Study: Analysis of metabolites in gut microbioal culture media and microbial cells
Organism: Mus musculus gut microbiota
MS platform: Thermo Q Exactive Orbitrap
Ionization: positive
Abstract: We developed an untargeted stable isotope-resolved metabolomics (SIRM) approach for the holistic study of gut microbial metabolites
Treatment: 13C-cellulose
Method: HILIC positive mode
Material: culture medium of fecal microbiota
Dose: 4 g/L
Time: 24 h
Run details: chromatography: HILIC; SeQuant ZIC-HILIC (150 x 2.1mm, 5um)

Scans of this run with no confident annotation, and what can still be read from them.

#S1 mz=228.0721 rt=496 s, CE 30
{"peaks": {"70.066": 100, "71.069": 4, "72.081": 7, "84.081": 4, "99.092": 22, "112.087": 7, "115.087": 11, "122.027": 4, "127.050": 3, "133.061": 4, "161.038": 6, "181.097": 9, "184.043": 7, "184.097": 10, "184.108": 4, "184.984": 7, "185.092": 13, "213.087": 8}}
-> Unknown.

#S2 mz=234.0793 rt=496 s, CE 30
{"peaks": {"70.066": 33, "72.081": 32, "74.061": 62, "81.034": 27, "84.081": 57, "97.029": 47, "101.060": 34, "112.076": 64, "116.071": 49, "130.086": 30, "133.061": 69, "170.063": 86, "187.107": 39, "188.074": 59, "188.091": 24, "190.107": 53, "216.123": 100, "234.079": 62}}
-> Ion formula probably C9H16NO4S+. The call may need more than this one scan. Estimated probability 0.79. The spectrum may be mixed.
Peak assignments: 70.066 C4H8N+ | 72.081 C4H10N+ | 74.061 C3H8NO+ | 81.034 C5H5O+ | 84.081 C5H10N+ | 97.029 C5H5O2+ | 101.060 C5H9O2+ | 112.076 C6H10NO+ | 116.071 C5H10NO2+ | 130.086 C6H12NO2+ | 170.063 C8H12NOS+ (CH2O2 + H2O lost) | 188.074 C8H14NO2S+ (CH2O2 lost) | 188.091 C8H14NO4+ (CH2S lost) | 190.107 C8H16NO4+ (CS lost) | 234.079 precursor

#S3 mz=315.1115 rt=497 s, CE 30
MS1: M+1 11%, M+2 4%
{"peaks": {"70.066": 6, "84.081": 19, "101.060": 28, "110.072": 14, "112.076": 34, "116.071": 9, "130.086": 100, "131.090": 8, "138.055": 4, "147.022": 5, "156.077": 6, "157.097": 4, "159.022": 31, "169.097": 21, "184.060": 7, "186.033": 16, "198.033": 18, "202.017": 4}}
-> Ion formula probably C12H19N4O4S+. Estimated probability 0.57.
Peak assignments: 70.066 C4H8N+ | 84.081 C5H10N+ | 101.060 C5H9O2+ | 110.072 C5H8N3+ | 112.076 C6H10NO+ | 116.071 C5H10NO2+ | 130.086 C6H12NO2+ | 138.055 C7H8NO2+ | 147.022 C4H7N2O2S+ | 156.077 C6H10N3O2+ | 157.097 C7H13N2O2+ | 159.022 C5H7N2O2S+ | 169.097 C8H13N2O2+ | 184.060 C8H10NO4+ | 186.033 C6H8N3O2S+ | 198.033 C7H8N3O2S+ | 202.017 C7H8NO4S+

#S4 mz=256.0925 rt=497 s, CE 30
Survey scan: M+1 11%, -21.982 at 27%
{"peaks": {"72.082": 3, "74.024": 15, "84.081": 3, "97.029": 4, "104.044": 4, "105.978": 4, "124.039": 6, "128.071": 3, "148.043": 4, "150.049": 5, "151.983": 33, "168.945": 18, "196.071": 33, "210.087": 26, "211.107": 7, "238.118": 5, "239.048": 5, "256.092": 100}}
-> Losses from the precursor: CH2O2 to 210.087, C2H4O2 to 196.071. By mass alone: 97.029 C5H5O2+, 84.081 C5H10N+, 74.024 C2H4NO2+, 72.082 C4H10N+.

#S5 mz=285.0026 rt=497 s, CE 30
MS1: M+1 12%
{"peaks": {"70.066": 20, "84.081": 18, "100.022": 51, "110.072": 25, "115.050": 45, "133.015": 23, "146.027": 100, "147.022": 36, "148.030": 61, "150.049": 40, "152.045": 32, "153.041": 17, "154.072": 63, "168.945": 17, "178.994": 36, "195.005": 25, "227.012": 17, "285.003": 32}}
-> By mass alone: 152.045 C6H6N3O2+, 115.050 C4H7N2O2+, 84.081 C5H10N+, 70.066 C4H8N+.

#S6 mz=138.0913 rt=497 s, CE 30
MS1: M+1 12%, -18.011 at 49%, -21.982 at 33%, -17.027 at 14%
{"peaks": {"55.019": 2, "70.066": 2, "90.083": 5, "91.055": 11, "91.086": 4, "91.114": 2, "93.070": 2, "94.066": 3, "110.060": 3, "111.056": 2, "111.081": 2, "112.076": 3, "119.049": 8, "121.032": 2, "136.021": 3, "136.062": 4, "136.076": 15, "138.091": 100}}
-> Ion C8H12NO+, likely [M+H]+ of C8H11NO; structure open.

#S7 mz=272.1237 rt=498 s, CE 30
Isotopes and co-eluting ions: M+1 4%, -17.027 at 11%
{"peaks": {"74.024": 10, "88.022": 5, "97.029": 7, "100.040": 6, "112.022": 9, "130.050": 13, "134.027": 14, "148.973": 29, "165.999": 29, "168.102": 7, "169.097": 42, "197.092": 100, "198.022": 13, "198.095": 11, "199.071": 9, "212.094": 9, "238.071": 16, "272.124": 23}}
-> Ranked ion formulas (unconfirmed): C11H18N3O5+ 0.72. Top candidate: [M+H]+ of C11H17N3O5. Assuming C11H18N3O5+: assigned ions: 199.071 C8H11N2O4+, 197.092 C9H13N2O3+, 169.097 C8H13N2O2+, 168.102 C9H14NO2+, 130.050 C5H8NO3+, 100.040 C4H6NO2+, 97.029 C5H5O2+, 74.024 C2H4NO2+. Losses from the precursor: C2H5NO2 to 197.092.

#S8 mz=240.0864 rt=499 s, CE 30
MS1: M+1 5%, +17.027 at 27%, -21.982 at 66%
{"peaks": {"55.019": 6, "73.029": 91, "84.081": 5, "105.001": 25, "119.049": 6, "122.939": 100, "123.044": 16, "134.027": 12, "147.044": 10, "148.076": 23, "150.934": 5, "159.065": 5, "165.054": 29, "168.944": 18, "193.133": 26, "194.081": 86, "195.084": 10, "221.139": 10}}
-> Composition C11H14NO5+; not identified further. Likely class: Carboxylic acids and derivatives. Estimated probability 1.00.
Peak assignments: 55.019 C3H3O+ | 73.029 C3H5O2+ | 84.081 C5H10N+ | 119.049 C8H7O+ | 123.044 C7H7O2+ | 147.044 C9H7O2+ (C2H7NO3 lost) | 148.076 C9H10NO+ (C2H4O4 lost) | 159.065 C7H11O4+ (C4H3NO lost) | 165.054 C9H9O3+ (C2H5NO2 lost) | 194.081 C10H12NO3+ (CH2O2 lost)
